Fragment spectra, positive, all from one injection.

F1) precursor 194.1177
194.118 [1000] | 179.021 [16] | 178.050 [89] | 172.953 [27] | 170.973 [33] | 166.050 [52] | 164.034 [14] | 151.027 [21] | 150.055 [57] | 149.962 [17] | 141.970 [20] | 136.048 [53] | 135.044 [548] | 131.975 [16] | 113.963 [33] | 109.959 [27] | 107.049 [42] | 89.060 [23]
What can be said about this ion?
Likely formula C11H15NO2 ([M+H]+, ion C11H16NO2+). Confidence 0.72. Retention time: 1.1 min.
Peaks:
- 107.049: C7H7O+ (loss of C4H9NO)
- 135.044: C8H7O2+ (loss of C3H9N)
- 150.055: C8H8NO2+ (loss of C3H8)
- 194.118: C11H16NO2+ precursor

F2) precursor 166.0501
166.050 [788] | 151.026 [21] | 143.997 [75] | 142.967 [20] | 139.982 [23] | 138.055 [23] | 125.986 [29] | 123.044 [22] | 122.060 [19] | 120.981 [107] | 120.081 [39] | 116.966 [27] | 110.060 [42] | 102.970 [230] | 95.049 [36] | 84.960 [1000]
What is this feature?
Probably not a sample metabolite as such: calcium adduct ion, CaC2H12N3O3+. Confidence 0.59. Retention time: 1.1 min.

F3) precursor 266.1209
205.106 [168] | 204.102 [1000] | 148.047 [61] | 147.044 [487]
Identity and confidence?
Likely formula C14H20NO2S ([M]+, ion C14H20NO2S+). Confidence 0.87. Retention time: 1.1 min.
Peaks:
- 147.044: C9H7O2+
- 204.102: C12H14NO2+ (loss of C2H6S)
Possible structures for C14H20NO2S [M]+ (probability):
- C[S+](C)CCCNC(=O)C=Cc1ccc(O)cc1 (in silico) 0.24
- not listed 0.76

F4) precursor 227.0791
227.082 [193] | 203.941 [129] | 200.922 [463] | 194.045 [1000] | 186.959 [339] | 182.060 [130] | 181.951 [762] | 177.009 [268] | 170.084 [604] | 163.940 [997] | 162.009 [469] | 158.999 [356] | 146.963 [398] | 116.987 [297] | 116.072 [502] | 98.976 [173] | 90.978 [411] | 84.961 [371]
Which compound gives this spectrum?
Best ion formula, uncertain: C11H12N2NaO2+. Another ion of the same compound would help confirm this. Much of the strong signal is not assigned to this ion. Retention time: 1.1 min.

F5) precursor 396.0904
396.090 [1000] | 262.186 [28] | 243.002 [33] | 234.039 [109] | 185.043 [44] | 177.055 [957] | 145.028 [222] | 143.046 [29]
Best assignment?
Best ion formula, uncertain: C15H19NNaO10+. A better scan would help confirm this. Confidence 0.76. Retention time: 1.1 min.
Peaks:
- 145.028: C9H5O2+
- 177.055: C10H9O3+
- 234.039: C11H8NO5+
- 396.090: C15H19NNaO10+ precursor
Possible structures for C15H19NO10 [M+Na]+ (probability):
- DIMBOA + O-Hex, COc1ccc2c(c1)OC(OC1OC(CO)C(O)C(O)C1O)C(=O)N2O 0.20
- not listed 0.80

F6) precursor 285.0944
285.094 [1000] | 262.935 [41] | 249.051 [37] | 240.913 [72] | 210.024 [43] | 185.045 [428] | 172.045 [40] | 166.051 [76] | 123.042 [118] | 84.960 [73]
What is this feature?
Likely formula C11H18O7 ([M+Na]+, ion C11H18NaO7+). A better scan would help confirm this. Confidence 0.83. Retention time: 1.1 min.
Peaks:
- 123.042: C5H8NaO2+
- 185.045: C8H9O5+
- 285.094: C11H18NaO7+ precursor

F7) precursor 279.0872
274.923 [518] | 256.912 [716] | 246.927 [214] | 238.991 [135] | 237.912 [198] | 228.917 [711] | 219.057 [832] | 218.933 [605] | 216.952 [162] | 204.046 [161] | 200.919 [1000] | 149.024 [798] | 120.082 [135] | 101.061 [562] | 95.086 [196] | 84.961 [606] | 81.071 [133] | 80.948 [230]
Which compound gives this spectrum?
Fragments with one fitting formula: 95.086 C7H11+, 81.071 C6H9+. Formula: undetermined. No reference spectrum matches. Retention time: 1.2 min.

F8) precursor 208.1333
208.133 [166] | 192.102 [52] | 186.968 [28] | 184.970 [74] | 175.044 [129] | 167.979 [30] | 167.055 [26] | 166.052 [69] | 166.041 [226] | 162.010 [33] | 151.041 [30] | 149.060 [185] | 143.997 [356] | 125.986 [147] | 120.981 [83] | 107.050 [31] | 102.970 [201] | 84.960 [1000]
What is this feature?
Best ion formula, uncertain: C12H18NO2+. Much of the strong signal is not assigned to this ion. Retention time: 1.2 min.

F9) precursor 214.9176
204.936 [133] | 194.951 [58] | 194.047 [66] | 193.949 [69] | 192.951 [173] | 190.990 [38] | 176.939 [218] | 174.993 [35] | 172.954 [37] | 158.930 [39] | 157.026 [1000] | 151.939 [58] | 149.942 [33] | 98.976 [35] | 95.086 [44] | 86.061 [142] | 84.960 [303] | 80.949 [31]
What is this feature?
Reads as inorganic or metal-containing ion. Confidence 0.80. Retention time: 1.2 min.

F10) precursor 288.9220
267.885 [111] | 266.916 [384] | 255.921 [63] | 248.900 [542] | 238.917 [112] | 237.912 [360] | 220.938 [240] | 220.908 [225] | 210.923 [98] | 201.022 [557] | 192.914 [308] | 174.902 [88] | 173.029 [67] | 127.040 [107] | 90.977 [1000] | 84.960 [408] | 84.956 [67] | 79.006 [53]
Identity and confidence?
Reads as inorganic or metal-containing ion. Confidence 0.80. Retention time: 1.2 min.

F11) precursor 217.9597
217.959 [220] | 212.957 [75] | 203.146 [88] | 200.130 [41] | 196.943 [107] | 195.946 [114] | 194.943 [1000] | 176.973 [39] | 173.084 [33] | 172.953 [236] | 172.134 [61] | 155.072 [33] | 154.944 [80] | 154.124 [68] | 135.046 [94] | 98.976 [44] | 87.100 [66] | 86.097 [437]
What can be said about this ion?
Reads as inorganic or metal-containing ion. Confidence 0.80. Retention time: 1.2 min.

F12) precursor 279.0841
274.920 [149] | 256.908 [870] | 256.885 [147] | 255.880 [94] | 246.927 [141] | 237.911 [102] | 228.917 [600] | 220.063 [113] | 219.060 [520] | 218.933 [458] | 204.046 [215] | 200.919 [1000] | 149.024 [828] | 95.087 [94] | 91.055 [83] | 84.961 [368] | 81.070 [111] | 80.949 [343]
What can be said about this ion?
Fragments with one fitting formula: 91.055 C7H7+, 81.070 C6H9+. Formula: undetermined. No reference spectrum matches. Retention time: 1.2 min.

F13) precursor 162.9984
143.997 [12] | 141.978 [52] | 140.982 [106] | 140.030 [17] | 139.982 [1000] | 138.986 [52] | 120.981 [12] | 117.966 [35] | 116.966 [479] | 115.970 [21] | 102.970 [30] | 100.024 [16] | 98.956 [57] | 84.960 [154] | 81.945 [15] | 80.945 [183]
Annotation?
Reads as inorganic or metal-containing ion. Confidence 0.80. Retention time: 1.3 min.

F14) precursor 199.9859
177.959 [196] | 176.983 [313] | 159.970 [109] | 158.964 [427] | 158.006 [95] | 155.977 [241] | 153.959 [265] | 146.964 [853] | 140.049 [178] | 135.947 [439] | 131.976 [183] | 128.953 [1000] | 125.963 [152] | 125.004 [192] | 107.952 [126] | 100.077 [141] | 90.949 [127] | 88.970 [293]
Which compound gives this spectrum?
Reads as inorganic or metal-containing ion. Confidence 0.80. Retention time: 1.3 min.

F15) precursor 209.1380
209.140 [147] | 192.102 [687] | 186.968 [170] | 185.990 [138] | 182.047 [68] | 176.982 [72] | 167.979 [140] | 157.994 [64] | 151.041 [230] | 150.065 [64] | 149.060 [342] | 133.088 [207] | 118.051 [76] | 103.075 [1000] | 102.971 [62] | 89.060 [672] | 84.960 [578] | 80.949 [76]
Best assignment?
Tentatively COCCOCCOCCOCCO (C9H20O5, [M+H]+). Much of the strong signal is not assigned to this ion. Retention time: 1.3 min.

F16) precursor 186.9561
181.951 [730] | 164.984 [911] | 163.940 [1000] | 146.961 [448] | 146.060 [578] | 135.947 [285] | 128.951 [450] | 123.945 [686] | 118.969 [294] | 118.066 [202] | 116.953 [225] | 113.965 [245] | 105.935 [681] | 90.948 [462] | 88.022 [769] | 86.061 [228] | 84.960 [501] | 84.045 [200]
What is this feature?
Reads as inorganic or metal-containing ion. Confidence 0.80. Retention time: 1.3 min.

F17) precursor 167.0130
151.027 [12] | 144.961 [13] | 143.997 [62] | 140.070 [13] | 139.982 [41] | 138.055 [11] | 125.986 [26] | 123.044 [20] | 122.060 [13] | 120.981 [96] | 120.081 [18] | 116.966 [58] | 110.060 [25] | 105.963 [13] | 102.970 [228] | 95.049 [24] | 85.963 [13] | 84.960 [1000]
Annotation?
Reads as inorganic or metal-containing ion. Confidence 0.80. Retention time: 1.3 min.

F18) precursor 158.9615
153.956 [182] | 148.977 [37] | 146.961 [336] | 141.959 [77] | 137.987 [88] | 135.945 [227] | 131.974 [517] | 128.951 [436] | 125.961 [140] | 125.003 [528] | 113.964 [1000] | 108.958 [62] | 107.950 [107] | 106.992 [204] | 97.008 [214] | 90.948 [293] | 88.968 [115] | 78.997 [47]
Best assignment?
Reads as inorganic or metal-containing ion. Confidence 0.80. Retention time: 1.3 min.

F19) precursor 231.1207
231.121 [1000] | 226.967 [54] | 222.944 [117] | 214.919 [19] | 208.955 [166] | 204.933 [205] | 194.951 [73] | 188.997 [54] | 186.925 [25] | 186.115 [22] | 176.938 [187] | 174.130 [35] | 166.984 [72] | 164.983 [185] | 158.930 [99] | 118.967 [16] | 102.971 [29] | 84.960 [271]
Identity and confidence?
The ion is C9H20NaO5+. Another ion of the same compound would help confirm this. Much of the strong signal is not assigned to this ion. Retention time: 1.3 min.

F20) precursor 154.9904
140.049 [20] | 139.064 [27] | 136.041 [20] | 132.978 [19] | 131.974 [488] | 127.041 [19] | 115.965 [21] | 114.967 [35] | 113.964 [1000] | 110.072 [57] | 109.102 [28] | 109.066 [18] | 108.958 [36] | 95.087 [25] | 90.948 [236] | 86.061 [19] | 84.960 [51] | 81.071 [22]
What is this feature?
Reads as inorganic or metal-containing ion. Confidence 0.80. Retention time: 1.3 min.

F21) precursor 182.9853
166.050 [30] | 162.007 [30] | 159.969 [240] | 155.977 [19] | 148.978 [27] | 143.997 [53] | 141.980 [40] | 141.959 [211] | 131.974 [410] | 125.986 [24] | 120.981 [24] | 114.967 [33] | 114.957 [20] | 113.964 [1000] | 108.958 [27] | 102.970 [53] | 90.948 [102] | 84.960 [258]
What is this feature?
Reads as inorganic or metal-containing ion. Confidence 0.80. Retention time: 1.3 min.

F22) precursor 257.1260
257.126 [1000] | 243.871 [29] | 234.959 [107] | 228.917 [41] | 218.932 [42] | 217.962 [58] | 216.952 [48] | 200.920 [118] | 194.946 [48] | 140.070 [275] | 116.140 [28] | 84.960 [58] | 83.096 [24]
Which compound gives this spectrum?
The ion is C13H18N2NaO2+. Another ion of the same compound would help confirm this. Retention time: 1.3 min.

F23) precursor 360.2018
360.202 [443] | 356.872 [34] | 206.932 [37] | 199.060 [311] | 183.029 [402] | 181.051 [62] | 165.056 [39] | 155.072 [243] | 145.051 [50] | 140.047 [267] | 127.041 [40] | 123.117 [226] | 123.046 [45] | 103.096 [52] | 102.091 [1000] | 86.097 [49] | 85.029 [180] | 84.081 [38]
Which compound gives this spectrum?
Best ion formula, uncertain: C17H30NO7+. A better scan would help confirm this. Confidence 0.79. Retention time: 1.3 min.
Peaks:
- 85.029: C4H5O2+
- 86.097: C5H12N+
- 102.091: C5H12NO+
- 123.117: C9H15+
- 140.047: C7H8O3+•
- 155.072: C11H9N+•
- 183.029: C8H7O5+
- 199.060: C9H11O5+
- 360.202: C17H30NO7+ precursor

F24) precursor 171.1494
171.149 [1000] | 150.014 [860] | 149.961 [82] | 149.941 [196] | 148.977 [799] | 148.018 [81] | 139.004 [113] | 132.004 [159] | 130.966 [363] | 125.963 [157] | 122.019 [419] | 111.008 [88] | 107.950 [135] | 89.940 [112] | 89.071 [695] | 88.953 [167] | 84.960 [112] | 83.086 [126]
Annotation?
Best ion formula, uncertain: C9H19N2O+. A better scan would help confirm this. Much of the strong signal is not assigned to this ion. Retention time: 1.4 min.

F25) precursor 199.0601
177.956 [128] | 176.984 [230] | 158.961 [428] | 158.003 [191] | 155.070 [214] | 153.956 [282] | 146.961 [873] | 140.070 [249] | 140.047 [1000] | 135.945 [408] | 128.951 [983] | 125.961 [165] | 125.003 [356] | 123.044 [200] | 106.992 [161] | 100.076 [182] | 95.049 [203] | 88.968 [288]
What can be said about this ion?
Likely formula C9H10O5 ([M+H]+, ion C9H11O5+). Much of the strong signal is not assigned to this ion. Retention time: 1.4 min.

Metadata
Sample origin: Zea mays
Instrument: Q-Exactive
Preparation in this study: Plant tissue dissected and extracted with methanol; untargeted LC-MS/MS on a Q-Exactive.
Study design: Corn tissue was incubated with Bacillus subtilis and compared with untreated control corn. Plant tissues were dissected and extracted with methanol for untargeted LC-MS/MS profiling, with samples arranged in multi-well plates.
Sample: extract: methanol; treatment: untreated control; material: corn plant tissue
Dataset: Corn-Bacillus Interaction V
Keywords: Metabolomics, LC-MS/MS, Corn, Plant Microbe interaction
